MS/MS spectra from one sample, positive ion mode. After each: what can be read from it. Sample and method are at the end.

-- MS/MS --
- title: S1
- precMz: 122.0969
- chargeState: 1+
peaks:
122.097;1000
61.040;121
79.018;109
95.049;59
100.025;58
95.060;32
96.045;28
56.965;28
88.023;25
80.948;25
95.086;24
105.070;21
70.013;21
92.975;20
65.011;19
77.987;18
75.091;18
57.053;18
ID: Ion formula probably C8H12N+. A better scan would help confirm this. Observed at 0.5 min.

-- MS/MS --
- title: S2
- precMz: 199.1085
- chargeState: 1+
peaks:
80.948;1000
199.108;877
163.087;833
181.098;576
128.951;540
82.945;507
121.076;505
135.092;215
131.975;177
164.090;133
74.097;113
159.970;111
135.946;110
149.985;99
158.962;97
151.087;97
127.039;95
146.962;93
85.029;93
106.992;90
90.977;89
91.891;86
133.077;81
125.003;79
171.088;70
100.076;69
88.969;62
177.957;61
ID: Ion C9H15N2O3+, likely [M+H]+ of C9H14N2O3; structure open. Observed at 0.5 min.

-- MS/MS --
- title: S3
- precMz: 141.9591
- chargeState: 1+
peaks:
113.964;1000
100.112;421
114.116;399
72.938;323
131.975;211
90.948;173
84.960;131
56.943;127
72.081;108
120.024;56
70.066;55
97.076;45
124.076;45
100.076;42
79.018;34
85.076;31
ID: Likely inorganic or metal-containing ion. Observed at 0.5 min.

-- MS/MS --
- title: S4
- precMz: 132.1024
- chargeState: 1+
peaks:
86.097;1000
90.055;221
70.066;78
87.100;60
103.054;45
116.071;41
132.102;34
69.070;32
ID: Tentatively Leucine, CC(C)CC(N)C(=O)O or a related isomer (C6H13NO2, [M+H]+). Likely class: Carboxylic acids and derivatives. Observed at 0.5 min.
Chance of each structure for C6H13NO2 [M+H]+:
  Leucine, CC(C)CC(N)C(=O)O, p=0.69
  Isoleucine, CCC(C)C(N)C(=O)O, p=0.03
  none of these, p=0.28
Fragment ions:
  m/z 70.066 C4H8N+
  m/z 86.097 C5H12N+
  m/z 90.055 C3H8NO2+
  m/z 116.071 C5H10NO2+
  m/z 132.102 C6H14NO2+ precursor

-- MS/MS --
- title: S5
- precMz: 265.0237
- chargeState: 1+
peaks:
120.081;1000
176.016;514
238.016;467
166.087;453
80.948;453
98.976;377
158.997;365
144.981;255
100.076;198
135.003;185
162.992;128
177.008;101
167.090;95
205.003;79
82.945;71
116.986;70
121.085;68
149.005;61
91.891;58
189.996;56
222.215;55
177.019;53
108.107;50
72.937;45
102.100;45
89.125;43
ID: Reads as calcium adduct ion (CaC7H13O8+). A better scan would help confirm this. Observed at 0.5 min.

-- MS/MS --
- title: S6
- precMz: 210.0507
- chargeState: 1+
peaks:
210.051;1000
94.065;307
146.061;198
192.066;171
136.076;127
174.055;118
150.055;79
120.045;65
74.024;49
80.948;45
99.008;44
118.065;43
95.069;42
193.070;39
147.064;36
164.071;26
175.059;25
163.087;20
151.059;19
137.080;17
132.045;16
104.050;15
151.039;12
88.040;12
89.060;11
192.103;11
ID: Low-mass fragments fit 99.008 C4H3O3+, 74.024 C2H4NO2+. Observed at 0.5 min.

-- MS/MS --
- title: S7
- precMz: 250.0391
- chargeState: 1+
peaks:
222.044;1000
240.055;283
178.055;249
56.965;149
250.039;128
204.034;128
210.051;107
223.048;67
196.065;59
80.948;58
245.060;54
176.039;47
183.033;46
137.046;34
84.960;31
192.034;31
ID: Reads as calcium adduct ion (CaC10H12NO4+). Observed at 0.5 min.

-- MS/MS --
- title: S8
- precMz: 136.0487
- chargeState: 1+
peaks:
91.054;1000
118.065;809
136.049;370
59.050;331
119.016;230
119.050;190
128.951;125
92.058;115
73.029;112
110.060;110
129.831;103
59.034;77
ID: Low-mass fragments fit 73.029 C3H5O2+, 59.050 C3H7O+. Observed at 0.5 min.

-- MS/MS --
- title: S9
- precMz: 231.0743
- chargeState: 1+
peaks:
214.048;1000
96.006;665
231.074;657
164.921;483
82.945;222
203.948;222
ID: [M+Na]+ of C10H12N2O3; best candidate, uncertain: Kynurenine, Nc1ccccc1C(=O)CC(N)C(=O)O. Observed at 0.6 min.
Chance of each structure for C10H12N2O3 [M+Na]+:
  Kynurenine, Nc1ccccc1C(=O)CC(N)C(=O)O, p=0.69
  none of these, p=0.31
Fragment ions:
  m/z 96.006 C2H3NNaO2+
  m/z 214.048 C10H9NNaO3+
  m/z 231.074 C10H12N2NaO3+ precursor

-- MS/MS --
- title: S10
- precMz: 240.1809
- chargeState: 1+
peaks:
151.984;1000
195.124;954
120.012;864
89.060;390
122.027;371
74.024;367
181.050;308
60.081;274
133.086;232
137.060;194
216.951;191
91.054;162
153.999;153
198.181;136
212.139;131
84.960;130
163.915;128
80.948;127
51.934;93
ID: Ion formula probably C10H26NO5+. Observed at 0.6 min.

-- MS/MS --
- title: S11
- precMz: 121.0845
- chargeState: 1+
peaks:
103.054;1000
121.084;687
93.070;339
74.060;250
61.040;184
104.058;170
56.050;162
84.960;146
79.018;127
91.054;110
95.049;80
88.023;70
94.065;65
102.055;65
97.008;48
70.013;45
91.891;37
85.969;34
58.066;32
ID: Ion formula probably C8H10N+. What was isolated is the M+1 isotope of that ion. Observed at 0.6 min.

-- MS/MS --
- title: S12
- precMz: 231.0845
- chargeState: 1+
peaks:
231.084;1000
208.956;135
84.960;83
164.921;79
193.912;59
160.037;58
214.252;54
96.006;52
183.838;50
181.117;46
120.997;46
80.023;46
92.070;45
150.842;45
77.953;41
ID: Ion formula probably C8H16NaO6+. A better scan would help confirm this. Observed at 0.6 min.

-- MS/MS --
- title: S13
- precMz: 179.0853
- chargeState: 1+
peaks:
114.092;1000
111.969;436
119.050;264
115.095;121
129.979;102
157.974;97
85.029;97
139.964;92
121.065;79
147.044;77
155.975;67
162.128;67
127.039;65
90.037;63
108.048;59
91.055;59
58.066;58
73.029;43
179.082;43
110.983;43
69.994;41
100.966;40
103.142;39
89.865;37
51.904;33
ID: Low-mass fragments fit 114.092 C6H12NO+, 91.055 C7H7+, 58.066 C3H8N+. Observed at 0.6 min.

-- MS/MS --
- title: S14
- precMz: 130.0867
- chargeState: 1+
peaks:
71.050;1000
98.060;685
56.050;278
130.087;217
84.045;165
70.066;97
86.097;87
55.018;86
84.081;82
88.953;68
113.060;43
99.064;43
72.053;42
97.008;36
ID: Ion C6H12NO2+, likely [M+H]+ of C6H11NO2; structure open. Observed at 0.6 min.
Fragment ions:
  m/z 55.018 C3H3O+
  m/z 56.050 C3H6N+
  m/z 70.066 C4H8N+
  m/z 71.050 C4H7O+
  m/z 84.045 C4H6NO+
  m/z 84.081 C5H10N+
  m/z 86.097 C5H12N+
  m/z 98.060 C5H8NO+
  m/z 113.060 C6H9O2+
  m/z 130.087 C6H12NO2+ precursor

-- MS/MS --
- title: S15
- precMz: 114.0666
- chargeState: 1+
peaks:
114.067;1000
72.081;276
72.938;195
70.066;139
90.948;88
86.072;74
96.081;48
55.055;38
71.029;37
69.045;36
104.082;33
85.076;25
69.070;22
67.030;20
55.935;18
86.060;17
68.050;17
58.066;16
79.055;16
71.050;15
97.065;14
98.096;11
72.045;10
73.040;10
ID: Ion formula probably C4H8N3O+. Observed at 0.6 min.

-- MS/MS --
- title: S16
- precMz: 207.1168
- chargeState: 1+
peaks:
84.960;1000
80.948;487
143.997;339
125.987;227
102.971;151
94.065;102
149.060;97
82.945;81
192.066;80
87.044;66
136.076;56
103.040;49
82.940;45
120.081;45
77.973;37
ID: Low-mass fragments fit 87.044 C4H7O2+. Observed at 0.6 min.

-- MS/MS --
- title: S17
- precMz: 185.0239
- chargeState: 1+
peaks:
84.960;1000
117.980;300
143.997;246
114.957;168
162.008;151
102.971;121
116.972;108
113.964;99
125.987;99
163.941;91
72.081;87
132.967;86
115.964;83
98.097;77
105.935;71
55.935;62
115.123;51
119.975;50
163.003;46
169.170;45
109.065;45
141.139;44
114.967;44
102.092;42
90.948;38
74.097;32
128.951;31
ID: Likely inorganic or metal-containing ion. Observed at 0.6 min.

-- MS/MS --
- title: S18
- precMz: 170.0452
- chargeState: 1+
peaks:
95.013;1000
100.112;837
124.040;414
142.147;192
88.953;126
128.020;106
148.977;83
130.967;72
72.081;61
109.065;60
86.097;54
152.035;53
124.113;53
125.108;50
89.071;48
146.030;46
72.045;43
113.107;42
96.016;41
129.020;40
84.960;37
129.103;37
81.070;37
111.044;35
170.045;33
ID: [M+H]+ of C7H7NO4; best candidate, uncertain: N-(2-furoyl)glycine, O=C(O)CNC(=O)c1ccco1. Observed at 0.6 min.
Chance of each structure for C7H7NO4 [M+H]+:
  N-(2-furoyl)glycine, O=C(O)CNC(=O)c1ccco1, p=0.65
  none of these, p=0.35
Fragment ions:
  m/z 72.045 C3H6NO+
  m/z 95.013 C5H3O2+
  m/z 124.040 C6H6NO2+
  m/z 152.035 C7H6NO3+
  m/z 170.045 C7H8NO4+ precursor

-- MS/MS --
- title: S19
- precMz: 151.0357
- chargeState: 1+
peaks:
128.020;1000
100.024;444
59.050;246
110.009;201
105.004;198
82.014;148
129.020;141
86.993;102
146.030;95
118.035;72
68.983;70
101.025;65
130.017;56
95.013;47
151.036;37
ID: Reads as magnesium adduct ion (MgC5H7N2O2+). Observed at 0.7 min.

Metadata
Species: Homo sapiens
Mass spectrometer: Q Exactive
Material: serum
Title: U19 T1000 Serum Untargeted Metabolomics
